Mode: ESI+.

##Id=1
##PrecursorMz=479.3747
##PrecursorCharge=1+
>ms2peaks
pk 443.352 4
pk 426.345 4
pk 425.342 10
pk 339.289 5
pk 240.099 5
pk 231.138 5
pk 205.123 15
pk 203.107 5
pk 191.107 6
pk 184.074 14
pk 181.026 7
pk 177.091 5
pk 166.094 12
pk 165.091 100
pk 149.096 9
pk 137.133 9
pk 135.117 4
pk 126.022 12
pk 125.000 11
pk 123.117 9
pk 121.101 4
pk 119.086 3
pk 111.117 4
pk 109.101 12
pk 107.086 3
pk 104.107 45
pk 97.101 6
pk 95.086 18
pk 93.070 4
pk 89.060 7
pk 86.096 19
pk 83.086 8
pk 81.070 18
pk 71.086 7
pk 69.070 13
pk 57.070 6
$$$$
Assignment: Precursor loses 3 H2O to 425.342. Small ions: 137.133 C10H17+, 123.117 C9H15+, 109.101 C8H13+, 104.107 C5H14NO+, 97.101 C7H13+, 95.086 C7H11+, 89.060 C4H9O2+, 86.096 C5H12N+, 83.086 C6H11+, 81.070 C6H9+, 71.086 C5H11+, 69.070 C5H9+, 57.070 C4H9+. Often a marker: 104.107 (choline); isomers are possible. No formula scored well. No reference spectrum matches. RT 5.3 min.

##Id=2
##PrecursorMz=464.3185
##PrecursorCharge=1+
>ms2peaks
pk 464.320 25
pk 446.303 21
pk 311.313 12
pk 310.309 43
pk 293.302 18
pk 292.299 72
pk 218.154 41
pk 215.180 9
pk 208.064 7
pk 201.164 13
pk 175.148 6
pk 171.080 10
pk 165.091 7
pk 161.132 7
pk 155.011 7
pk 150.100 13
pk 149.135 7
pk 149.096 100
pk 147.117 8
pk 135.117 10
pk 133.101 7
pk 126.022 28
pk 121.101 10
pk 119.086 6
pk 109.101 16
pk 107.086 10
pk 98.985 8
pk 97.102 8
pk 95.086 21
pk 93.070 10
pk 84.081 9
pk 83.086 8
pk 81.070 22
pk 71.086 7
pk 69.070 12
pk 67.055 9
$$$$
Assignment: Small ions: 161.132 C12H17+, 147.117 C11H15+, 135.117 C10H15+, 133.101 C10H13+, 121.101 C9H13+, 119.086 C9H11+, 109.101 C8H13+, 107.086 C8H11+, 97.102 C7H13+, 95.086 C7H11+, 93.070 C7H9+, 84.081 C5H10N+, 83.086 C6H11+, 81.070 C6H9+, 71.086 C5H11+, 69.070 C5H9+, 67.055 C5H7+. No formula scored well. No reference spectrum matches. RT 5.3 min.

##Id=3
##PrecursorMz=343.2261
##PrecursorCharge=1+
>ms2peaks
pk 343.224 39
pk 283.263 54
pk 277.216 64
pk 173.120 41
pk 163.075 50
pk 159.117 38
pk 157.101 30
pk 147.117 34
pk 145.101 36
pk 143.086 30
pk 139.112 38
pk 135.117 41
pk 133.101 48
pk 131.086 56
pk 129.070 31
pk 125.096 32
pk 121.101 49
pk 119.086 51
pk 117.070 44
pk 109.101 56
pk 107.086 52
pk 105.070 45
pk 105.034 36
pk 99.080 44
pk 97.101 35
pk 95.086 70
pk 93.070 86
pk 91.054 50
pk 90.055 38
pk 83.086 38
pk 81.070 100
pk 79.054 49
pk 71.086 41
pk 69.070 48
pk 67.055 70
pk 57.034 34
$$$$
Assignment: Composition C22H31O3+; not identified further. A better scan would help confirm this. Confidence 0.98. RT 5.3 min.
Assigned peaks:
- 343.224 = C22H31O3+ precursor
- 277.216 = C18H29O2+ (C4H2O lost)
- 163.075 = C10H11O2+ (C12H20O lost)
- 159.117 = C12H15+ (C10H16O3 lost)
- 157.101 = C12H13+ (C10H18O3 lost)
- 147.117 = C11H15+ (C11H16O3 lost)
- 145.101 = C11H13+ (C11H18O3 lost)
- 143.086 = C11H11+
- 139.112 = C9H15O+
- 135.117 = C10H15+
- 133.101 = C10H13+
- 131.086 = C10H11+
- 129.070 = C10H9+
- 125.096 = C8H13O+
- 121.101 = C9H13+
- 119.086 = C9H11+
- 117.070 = C9H9+
- 109.101 = C8H13+
- 107.086 = C8H11+
- 105.070 = C8H9+
- 105.034 = C7H5O+
- 99.080 = C6H11O+
- 97.101 = C7H13+
- 95.086 = C7H11+
- 93.070 = C7H9+
- 91.054 = C7H7+
- 83.086 = C6H11+
- 81.070 = C6H9+
- 79.054 = C6H7+
- 71.086 = C5H11+
- 69.070 = C5H9+
- 67.055 = C5H7+
- 57.034 = C3H5O+
Structure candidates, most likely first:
- Iloprost, CC#CCC(C)C(O)C=CC1C(O)CC2CC(=CCCCC(=O)O)CC21 as [M+H-H2O]+ (0.30)
- 20-(oxiren-2-yl)icosa-11,13,15,17,19-pentaenoic acid, O=C(O)CCCCCCCCCC=CC=CC=CC=CC=CC1=CO1 as [M+H]+ (0.03)
- something else (0.67)

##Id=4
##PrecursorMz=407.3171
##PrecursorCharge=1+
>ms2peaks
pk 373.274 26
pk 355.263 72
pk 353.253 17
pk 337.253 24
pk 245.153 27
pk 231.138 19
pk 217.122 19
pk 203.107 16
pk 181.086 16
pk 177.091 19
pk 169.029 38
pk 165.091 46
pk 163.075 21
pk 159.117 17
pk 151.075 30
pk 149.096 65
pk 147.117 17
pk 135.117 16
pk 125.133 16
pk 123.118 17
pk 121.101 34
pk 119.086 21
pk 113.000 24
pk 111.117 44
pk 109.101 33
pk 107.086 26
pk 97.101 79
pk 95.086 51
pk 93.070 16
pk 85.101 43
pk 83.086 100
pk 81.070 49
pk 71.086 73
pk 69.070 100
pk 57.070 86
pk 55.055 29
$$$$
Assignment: Ion formula probably C25H43O4+. Confidence 0.69. RT 5.4 min.
Assigned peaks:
- 373.274 = C24H37O3+ (CH6O lost)
- 355.263 = C24H35O2+ (CH8O2 lost)
- 337.253 = C24H33O+ (CH10O3 lost)
- 217.122 = C14H17O2+ (C11H26O2 lost)
- 203.107 = C13H15O2+
- 181.086 = C10H13O3+
- 177.091 = C11H13O2+
- 165.091 = C10H13O2+
- 163.075 = C10H11O2+
- 159.117 = C12H15+
- 151.075 = C9H11O2+
- 149.096 = C10H13O+
- 147.117 = C11H15+
- 135.117 = C10H15+
- 125.133 = C9H17+
- 121.101 = C9H13+
- 119.086 = C9H11+
- 111.117 = C8H15+
- 109.101 = C8H13+
- 107.086 = C8H11+
- 97.101 = C7H13+
- 95.086 = C7H11+
- 93.070 = C7H9+
- 85.101 = C6H13+
- 83.086 = C6H11+
- 81.070 = C6H9+
- 71.086 = C5H11+
- 69.070 = C5H9+
- 57.070 = C4H9+
- 55.055 = C4H7+

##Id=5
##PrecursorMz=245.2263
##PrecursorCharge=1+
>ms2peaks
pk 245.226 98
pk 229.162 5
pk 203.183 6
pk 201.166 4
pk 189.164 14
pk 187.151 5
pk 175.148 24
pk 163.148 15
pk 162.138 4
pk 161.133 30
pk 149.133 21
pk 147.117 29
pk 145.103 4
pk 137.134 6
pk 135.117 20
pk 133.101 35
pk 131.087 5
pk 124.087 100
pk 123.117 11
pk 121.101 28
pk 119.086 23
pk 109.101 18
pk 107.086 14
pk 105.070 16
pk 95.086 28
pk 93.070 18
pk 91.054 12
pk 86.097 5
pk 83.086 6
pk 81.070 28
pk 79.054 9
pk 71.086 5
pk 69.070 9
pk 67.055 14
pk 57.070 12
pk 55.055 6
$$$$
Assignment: Composition C18H29+; not identified further. Confidence 0.92. RT 5.4 min.
Assigned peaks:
- 245.226 = C18H29+ precursor
- 189.164 = C14H21+ (C4H8 lost)
- 175.148 = C13H19+ (C5H10 lost)
- 163.148 = C12H19+ (C6H10 lost)
- 161.133 = C12H17+ (C6H12 lost)
- 149.133 = C11H17+ (C7H12 lost)
- 147.117 = C11H15+ (C7H14 lost)
- 135.117 = C10H15+ (C8H14 lost)
- 133.101 = C10H13+ (C8H16 lost)
- 123.117 = C9H15+ (C9H14 lost)
- 121.101 = C9H13+ (C9H16 lost)
- 119.086 = C9H11+ (C9H18 lost)
- 109.101 = C8H13+ (C10H16 lost)
- 107.086 = C8H11+ (C10H18 lost)
- 105.070 = C8H9+ (C10H20 lost)
- 95.086 = C7H11+ (C11H18 lost)
- 93.070 = C7H9+ (C11H20 lost)
- 91.054 = C7H7+ (C11H22 lost)
- 83.086 = C6H11+ (C12H18 lost)
- 81.070 = C6H9+ (C12H20 lost)
- 79.054 = C6H7+ (C12H22 lost)
- 71.086 = C5H11+ (C13H18 lost)
- 69.070 = C5H9+ (C13H20 lost)
- 67.055 = C5H7+ (C13H22 lost)
- 57.070 = C4H9+ (C14H20 lost)
- 55.055 = C4H7+ (C14H22 lost)
Structure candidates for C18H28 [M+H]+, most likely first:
- octadeca-1,3,6,9,12-pentaene, C=CC=CCC=CCC=CCC=CCCCCC (0.07)
- something else (0.93)

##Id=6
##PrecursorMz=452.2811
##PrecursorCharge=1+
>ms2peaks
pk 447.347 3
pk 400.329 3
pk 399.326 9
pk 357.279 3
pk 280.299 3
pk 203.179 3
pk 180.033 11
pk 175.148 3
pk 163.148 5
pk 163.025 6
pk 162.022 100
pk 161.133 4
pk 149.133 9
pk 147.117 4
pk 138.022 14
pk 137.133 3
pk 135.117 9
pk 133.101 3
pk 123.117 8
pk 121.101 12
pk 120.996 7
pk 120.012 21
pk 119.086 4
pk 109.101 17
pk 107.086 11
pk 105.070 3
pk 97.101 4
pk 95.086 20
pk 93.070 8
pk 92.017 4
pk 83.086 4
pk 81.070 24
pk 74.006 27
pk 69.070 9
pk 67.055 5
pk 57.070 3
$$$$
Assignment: [M+H]+ of C25H41NO4S; best candidate, uncertain: CC(=O)NC(CS(=O)CC=C(C)CCC=C(C)CCC=C(C)CCC=C(C)C)C(=O)O. Confidence 0.52. RT 5.4 min.
Assigned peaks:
- 180.033 = C5H10NO4S+
- 163.148 = C12H19+
- 162.022 = C5H8NO3S+
- 161.133 = C12H17+
- 149.133 = C11H17+
- 138.022 = C3H8NO3S+
- 135.117 = C10H15+
- 123.117 = C9H15+
- 121.101 = C9H13+
- 120.996 = C3H5O3S+
- 120.012 = C3H6NO2S+
- 109.101 = C8H13+
- 107.086 = C8H11+
- 95.086 = C7H11+
- 93.070 = C7H9+
- 92.017 = C2H6NOS+
- 83.086 = C6H11+
- 81.070 = C6H9+
- 74.006 = C2H4NS+
- 69.070 = C5H9+
- 67.055 = C5H7+
Structure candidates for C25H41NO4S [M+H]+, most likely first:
- CC(=O)NC(CS(=O)CC=C(C)CCC=C(C)CCC=C(C)CCC=C(C)C)C(=O)O (0.52)
- something else (0.48)

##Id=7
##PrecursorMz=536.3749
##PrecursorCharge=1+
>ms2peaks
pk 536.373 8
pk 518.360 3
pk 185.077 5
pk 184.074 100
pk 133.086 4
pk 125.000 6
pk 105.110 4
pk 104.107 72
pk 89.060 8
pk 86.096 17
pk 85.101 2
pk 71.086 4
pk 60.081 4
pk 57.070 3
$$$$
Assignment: A weak lead: LPC 19:1, C27H54NO7P, [M+H]+. A better scan would help confirm this. Confidence 0.53. RT 5.4 min.
Assigned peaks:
- 536.373 = C27H55NO7P+ precursor
- 184.074 = C5H15NO4P+
- 125.000 = C2H6O4P+
- 104.107 = C5H14NO+
- 86.096 = C5H12N+
- 60.081 = C3H10N+

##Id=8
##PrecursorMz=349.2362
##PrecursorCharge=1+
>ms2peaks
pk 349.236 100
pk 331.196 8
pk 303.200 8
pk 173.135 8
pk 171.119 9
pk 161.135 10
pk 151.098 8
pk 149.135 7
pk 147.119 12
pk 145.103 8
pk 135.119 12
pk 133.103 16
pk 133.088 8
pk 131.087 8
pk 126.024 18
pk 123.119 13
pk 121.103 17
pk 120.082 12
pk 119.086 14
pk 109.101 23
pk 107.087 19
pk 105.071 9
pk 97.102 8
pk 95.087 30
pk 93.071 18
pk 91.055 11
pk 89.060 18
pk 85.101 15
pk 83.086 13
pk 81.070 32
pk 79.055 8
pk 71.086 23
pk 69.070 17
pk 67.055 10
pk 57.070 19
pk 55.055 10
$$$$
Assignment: Small ions: 119.086 C9H11+, 109.101 C8H13+, 105.071 C8H9+, 97.102 C7H13+, 95.087 C7H11+, 93.071 C7H9+, 91.055 C7H7+, 89.060 C4H9O2+, 85.101 C6H13+, 83.086 C6H11+, 81.070 C6H9+, 79.055 C6H7+, 71.086 C5H11+, 69.070 C5H9+, 67.055 C5H7+, 57.070 C4H9+, 55.055 C4H7+. Often a marker: 91.055 (benzyl or tropylium), 89.060 (polyethylene glycol unit); isomers are possible. No formula scored well. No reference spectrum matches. RT 5.4 min.

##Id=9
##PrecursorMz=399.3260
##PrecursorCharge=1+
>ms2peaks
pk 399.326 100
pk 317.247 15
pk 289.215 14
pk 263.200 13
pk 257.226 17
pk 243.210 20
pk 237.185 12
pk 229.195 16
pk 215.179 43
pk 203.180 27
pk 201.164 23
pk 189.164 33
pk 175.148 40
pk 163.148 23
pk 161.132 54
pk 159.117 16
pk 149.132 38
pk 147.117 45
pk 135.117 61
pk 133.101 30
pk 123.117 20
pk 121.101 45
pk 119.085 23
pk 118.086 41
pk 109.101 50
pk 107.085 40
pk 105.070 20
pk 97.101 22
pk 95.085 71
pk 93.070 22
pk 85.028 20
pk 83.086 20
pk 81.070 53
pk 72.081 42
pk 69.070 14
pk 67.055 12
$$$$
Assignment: Likely formula C27H46O4 ([M+H-2H2O]+, ion C27H43O2+). Class: Steroids and steroid derivatives. Confidence 0.74. RT 5.4 min.
Assigned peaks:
- 399.326 = C27H43O2+ precursor
- 317.247 = C21H33O2+ (C6H10 lost)
- 289.215 = C19H29O2+ (C8H14 lost)
- 263.200 = C17H27O2+ (C10H16 lost)
- 257.226 = C19H29+ (C8H14O2 lost)
- 243.210 = C18H27+ (C9H16O2 lost)
- 237.185 = C15H25O2+ (C12H18 lost)
- 229.195 = C17H25+ (C10H18O2 lost)
- 215.179 = C16H23+ (C11H20O2 lost)
- 203.180 = C15H23+ (C12H20O2 lost)
- 201.164 = C15H21+ (C12H22O2 lost)
- 189.164 = C14H21+
- 175.148 = C13H19+
- 163.148 = C12H19+
- 161.132 = C12H17+
- 159.117 = C12H15+
- 149.132 = C11H17+
- 147.117 = C11H15+
- 135.117 = C10H15+
- 133.101 = C10H13+
- 123.117 = C9H15+
- 121.101 = C9H13+
- 119.085 = C9H11+
- 109.101 = C8H13+
- 107.085 = C8H11+
- 105.070 = C8H9+
- 97.101 = C7H13+
- 95.085 = C7H11+
- 93.070 = C7H9+
- 85.028 = C4H5O2+
- 83.086 = C6H11+
- 81.070 = C6H9+
- 69.070 = C5H9+
- 67.055 = C5H7+
Structure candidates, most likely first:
- 3beta,7beta-Dihydroxy-5beta-cholestan-26-oic acid, CC(CCCC(C)C1CCC2C3C(O)CC4CC(O)CCC4(C)C3CCC12C)C(=O)O as [M+H-2H2O]+ (0.21)
- 3-hydroxy-5-cholestenoic acid, CC(CCCC(C)C1CCC2C3CC=C4CC(O)CCC4(C)C3CCC12C)C(=O)O as [M+H-H2O]+ (0.20)
- something else (0.59)

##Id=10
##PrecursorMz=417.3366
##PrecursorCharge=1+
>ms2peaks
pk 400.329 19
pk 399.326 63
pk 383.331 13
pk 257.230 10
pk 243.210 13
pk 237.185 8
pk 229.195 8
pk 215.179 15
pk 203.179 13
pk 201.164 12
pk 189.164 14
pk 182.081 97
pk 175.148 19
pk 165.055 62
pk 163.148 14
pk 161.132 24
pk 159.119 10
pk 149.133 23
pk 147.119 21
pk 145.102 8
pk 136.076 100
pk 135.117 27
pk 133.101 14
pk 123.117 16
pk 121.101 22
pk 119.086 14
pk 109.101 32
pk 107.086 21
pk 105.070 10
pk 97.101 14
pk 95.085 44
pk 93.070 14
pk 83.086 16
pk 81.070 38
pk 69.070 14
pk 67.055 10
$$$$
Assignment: Composition C27H45O3+; not identified further. Confidence 0.97. RT 5.4 min.
Assigned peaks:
- 399.326 = C27H43O2+ (H2O lost)
- 243.210 = C18H27+ (C9H18O3 lost)
- 237.185 = C15H25O2+ (C12H20O lost)
- 229.195 = C17H25+ (C10H20O3 lost)
- 215.179 = C16H23+
- 203.179 = C15H23+
- 201.164 = C15H21+
- 189.164 = C14H21+
- 175.148 = C13H19+
- 165.055 = C9H9O3+
- 163.148 = C12H19+
- 161.132 = C12H17+
- 149.133 = C11H17+
- 145.102 = C11H13+
- 135.117 = C10H15+
- 133.101 = C10H13+
- 123.117 = C9H15+
- 121.101 = C9H13+
- 119.086 = C9H11+
- 109.101 = C8H13+
- 107.086 = C8H11+
- 105.070 = C8H9+
- 97.101 = C7H13+
- 95.085 = C7H11+
- 93.070 = C7H9+
- 83.086 = C6H11+
- 81.070 = C6H9+
- 69.070 = C5H9+
- 67.055 = C5H7+
Structure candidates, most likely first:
- Calcitriol, C=C1C(=CC=C2CCCC3(C)C2CCC3C(C)CCCC(C)(C)O)CC(O)CC1O as [M+H]+ (0.07)
- 3-hydroxy-5-cholestenoic acid, CC(CCCC(C)C1CCC2C3CC=C4CC(O)CCC4(C)C3CCC12C)C(=O)O as [M+H]+ (0.06)
- CC(CCC(O)C(C)C(=O)O)C1CCC2C3CCC4CC(O)CCC4(C)C3CCC12C as [M+H-H2O]+ (0.03)
- something else (0.84)

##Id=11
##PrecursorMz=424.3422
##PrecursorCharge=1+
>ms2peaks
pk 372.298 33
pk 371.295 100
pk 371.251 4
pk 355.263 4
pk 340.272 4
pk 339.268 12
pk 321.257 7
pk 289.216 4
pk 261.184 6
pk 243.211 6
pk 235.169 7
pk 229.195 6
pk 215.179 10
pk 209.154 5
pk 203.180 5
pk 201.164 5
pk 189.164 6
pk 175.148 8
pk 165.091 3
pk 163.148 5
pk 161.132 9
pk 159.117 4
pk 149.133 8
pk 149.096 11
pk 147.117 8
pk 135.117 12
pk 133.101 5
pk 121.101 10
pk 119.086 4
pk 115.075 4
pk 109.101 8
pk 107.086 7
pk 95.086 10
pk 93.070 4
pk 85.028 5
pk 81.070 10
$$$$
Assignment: [M+NH4]+ of C25H42O4; probably Methyl Deoxycholate, COC(=O)CCC(C)C1CCC2C3CCC4CC(O)CCC4(C)C3CC(O)C12C or a near isomer. Class: Steroids and steroid derivatives. Confidence 0.88. RT 5.4 min.
Assigned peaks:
- 371.295 = C25H39O2+ (2 H2O + NH3 lost)
- 339.268 = C24H35O+ (CH11NO3 lost)
- 321.257 = C24H33+ (CH13NO4 lost)
- 235.169 = C15H23O2+ (C10H23NO2 lost)
- 229.195 = C17H25+ (C8H21NO4 lost)
- 215.179 = C16H23+
- 209.154 = C13H21O2+
- 203.180 = C15H23+
- 201.164 = C15H21+
- 189.164 = C14H21+
- 175.148 = C13H19+
- 163.148 = C12H19+
- 161.132 = C12H17+
- 149.133 = C11H17+
- 149.096 = C10H13O+
- 147.117 = C11H15+
- 135.117 = C10H15+
- 133.101 = C10H13+
- 121.101 = C9H13+
- 119.086 = C9H11+
- 115.075 = C6H11O2+
- 109.101 = C8H13+
- 107.086 = C8H11+
- 95.086 = C7H11+
- 85.028 = C4H5O2+
- 81.070 = C6H9+
Structure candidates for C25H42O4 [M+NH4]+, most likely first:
- Methyl Deoxycholate, COC(=O)CCC(C)C1CCC2C3CCC4CC(O)CCC4(C)C3CC(O)C12C (0.39)
- COC(=O)CCC(C)C1CCC2C3C(O)CC4CC(O)CCC4(C)C3CCC12C (0.08)
- COC(=O)CCC(C)C1CCC2C3CC(O)C4CC(O)CCC4(C)C3CCC12C (0.04)
- COC(=O)CCC(C)C1CCC2C3CCC4CC(O)CCC4(C)C3C(O)CC12C (0.03)
- something else (0.46)

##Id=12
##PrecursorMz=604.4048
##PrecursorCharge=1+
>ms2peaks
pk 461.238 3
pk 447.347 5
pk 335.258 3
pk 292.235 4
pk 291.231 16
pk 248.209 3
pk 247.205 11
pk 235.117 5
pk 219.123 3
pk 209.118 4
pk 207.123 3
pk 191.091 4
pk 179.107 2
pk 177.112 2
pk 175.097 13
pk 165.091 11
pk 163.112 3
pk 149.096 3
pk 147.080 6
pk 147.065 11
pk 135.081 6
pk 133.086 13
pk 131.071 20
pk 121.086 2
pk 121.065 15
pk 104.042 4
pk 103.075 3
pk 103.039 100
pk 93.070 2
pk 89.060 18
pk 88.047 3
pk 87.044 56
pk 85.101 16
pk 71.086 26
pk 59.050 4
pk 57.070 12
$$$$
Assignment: [M+NH4]+ of C31H54O10; a weak lead is CCCCCCCCCc1ccc(OCCOCCOCCOCCOCCOCCOCCOCC(=O)O)cc1 or something close to it. Class: Phenol ethers. Confidence 0.52. RT 5.4 min.
Assigned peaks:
- 447.347 = C28H47O4+ (C3H11NO6 lost)
- 291.231 = C19H31O2+
- 247.205 = C17H27O+
- 235.117 = C10H19O6+
- 191.091 = C8H15O5+
- 175.097 = C8H15O4+
- 165.091 = C10H13O2+
- 147.080 = C10H11O+
- 147.065 = C6H11O4+
- 135.081 = C9H11O+
- 133.086 = C6H13O3+
- 131.071 = C6H11O3+
- 121.065 = C8H9O+
- 103.039 = C4H7O3+
- 89.060 = C4H9O2+
- 87.044 = C4H7O2+
- 85.101 = C6H13+
- 71.086 = C5H11+
- 59.050 = C3H7O+
- 57.070 = C4H9+
Structure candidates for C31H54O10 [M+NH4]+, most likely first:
- CCCCCCCCCc1ccc(OCCOCCOCCOCCOCCOCCOCCOCC(=O)O)cc1 (0.39)
- CCC(C)CCC(CC)c1ccc(OCCOCCOCCOCCOCCOCCOCCOCC(=O)O)cc1 (0.05)
- CCCCCCC(C)(C)c1ccc(OCCOCCOCCOCCOCCOCCOCCOCC(=O)O)cc1 (in silico) (0.03)
- something else (0.53)

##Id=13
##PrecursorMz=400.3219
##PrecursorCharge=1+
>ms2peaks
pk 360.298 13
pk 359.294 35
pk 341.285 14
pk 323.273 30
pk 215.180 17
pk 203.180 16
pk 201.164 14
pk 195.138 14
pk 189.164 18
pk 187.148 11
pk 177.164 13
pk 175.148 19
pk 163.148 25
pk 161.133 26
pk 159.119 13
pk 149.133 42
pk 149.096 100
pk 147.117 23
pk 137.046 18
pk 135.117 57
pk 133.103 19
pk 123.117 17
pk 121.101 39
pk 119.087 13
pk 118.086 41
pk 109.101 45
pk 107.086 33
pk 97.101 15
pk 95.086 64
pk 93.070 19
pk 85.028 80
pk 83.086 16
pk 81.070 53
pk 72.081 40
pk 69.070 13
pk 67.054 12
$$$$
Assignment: Ion formula probably C26H42NO2+. Confidence 0.58. RT 5.4 min.
Assigned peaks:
- 359.294 = C24H39O2+ (C2H3N lost)
- 341.285 = C24H37O+ (C2H5NO lost)
- 323.273 = C24H35+ (C2H7NO2 lost)
- 215.180 = C16H23+ (C10H19NO2 lost)
- 203.180 = C15H23+ (C11H19NO2 lost)
- 201.164 = C15H21+ (C11H21NO2 lost)
- 195.138 = C12H19O2+
- 189.164 = C14H21+
- 187.148 = C14H19+
- 177.164 = C13H21+
- 175.148 = C13H19+
- 163.148 = C12H19+
- 161.133 = C12H17+
- 149.133 = C11H17+
- 149.096 = C10H13O+
- 147.117 = C11H15+
- 135.117 = C10H15+
- 123.117 = C9H15+
- 121.101 = C9H13+
- 118.086 = C5H12NO2+
- 109.101 = C8H13+
- 107.086 = C8H11+
- 97.101 = C7H13+
- 95.086 = C7H11+
- 93.070 = C7H9+
- 85.028 = C4H5O2+
- 83.086 = C6H11+
- 81.070 = C6H9+
- 72.081 = C4H10N+
- 69.070 = C5H9+
- 67.054 = C5H7+

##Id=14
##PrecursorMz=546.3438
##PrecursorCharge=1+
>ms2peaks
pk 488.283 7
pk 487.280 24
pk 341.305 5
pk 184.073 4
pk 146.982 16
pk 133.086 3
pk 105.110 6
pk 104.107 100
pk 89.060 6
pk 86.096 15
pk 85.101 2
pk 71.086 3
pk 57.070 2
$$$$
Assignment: Small ions: 104.107 C5H14NO+, 89.060 C4H9O2+, 86.096 C5H12N+. Often a marker: 104.107 (choline); isomers are possible. No formula scored well. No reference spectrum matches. RT 5.4 min.

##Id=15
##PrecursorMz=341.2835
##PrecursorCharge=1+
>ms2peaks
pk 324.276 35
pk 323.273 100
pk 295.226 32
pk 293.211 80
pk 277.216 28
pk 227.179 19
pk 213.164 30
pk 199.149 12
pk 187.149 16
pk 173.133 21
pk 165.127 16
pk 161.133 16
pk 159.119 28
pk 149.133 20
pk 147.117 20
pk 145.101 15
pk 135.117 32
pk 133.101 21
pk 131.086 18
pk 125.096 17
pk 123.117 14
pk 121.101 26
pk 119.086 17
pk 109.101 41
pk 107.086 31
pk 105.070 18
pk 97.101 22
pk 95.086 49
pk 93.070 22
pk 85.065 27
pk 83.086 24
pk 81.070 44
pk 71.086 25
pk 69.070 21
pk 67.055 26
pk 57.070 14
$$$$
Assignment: Precursor loses H2O to 323.273. Small ions: 173.133 C13H17+, 161.133 C12H17+, 149.133 C11H17+, 147.117 C11H15+, 145.101 C11H13+, 135.117 C10H15+, 133.101 C10H13+, 131.086 C10H11+, 123.117 C9H15+, 121.101 C9H13+, 119.086 C9H11+, 109.101 C8H13+, 107.086 C8H11+, 105.070 C8H9+, 97.101 C7H13+, 95.086 C7H11+, 93.070 C7H9+, 83.086 C6H11+, 81.070 C6H9+, 71.086 C5H11+, 69.070 C5H9+, 67.055 C5H7+, 57.070 C4H9+. No formula scored well. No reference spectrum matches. RT 5.4 min.

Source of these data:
Organism: Mus musculus
Acquired on: Q-Exactive
Preparation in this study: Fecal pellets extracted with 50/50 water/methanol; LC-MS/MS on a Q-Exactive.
Latitude and longitude as deposited: 32.84 N, 117.26 W
Setting: On counter
Material: feces
Genotype: LDLR knockout
Extract: 50/50 water/methanol
Medium: high-fat diet
Dose: 8 weeks
Cage: 4
Treatment: room air control
Time: collection 4
Dataset: Mouse Fecal Metabolites
MassIVE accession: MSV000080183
